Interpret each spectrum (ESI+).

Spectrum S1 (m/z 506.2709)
{89.060, 6.3%} [C4H9O2+] | {107.060, 11.9%} [C6H7N2+] | {119.060, 3.4%} | {134.071, 43.6%} [C7H8N3+] | {136.087, 26.1%} [C7H10N3+] | {152.082, 14.1%} [C7H10N3O+] |
{180.077, 100.0%} [C8H10N3O2+] | {264.275, 3.0%} | {460.269, 4.1%} | {462.281, 3.8%} | {506.271, 91.1%} [precursor]
Which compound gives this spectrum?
Ion formula probably C22H40N3O10+. Another ion of the same compound would help confirm this. Retention 1.0 min.

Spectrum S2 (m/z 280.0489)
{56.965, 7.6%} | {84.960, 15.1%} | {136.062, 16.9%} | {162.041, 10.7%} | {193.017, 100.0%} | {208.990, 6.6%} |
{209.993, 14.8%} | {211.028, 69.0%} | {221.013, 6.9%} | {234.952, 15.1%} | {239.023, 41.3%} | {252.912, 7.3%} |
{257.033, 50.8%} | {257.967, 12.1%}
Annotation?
Fragments with one fitting formula: 162.041 C6H4N5O+, 136.062 C5H6N5+. Often a marker: 136.062 (protonated adenine); isomers are possible. Retention 0.9 min.

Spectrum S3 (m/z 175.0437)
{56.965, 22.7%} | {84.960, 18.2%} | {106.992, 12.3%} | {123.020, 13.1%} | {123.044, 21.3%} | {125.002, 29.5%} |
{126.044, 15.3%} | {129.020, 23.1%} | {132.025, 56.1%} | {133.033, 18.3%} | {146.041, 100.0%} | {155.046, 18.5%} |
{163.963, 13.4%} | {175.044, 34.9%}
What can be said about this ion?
Mass differences fit C2H2O to 133.033. Retention 0.8 min.

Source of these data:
Sample origin: Homo sapiens
MS platform: Q Exactive
Study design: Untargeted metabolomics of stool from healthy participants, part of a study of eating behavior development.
Clinical group: healthy
Extract: ethanol-water (9:1)
Method: C18 RP-UHPLC, Q Exactive, positive mode
Material: stool
Data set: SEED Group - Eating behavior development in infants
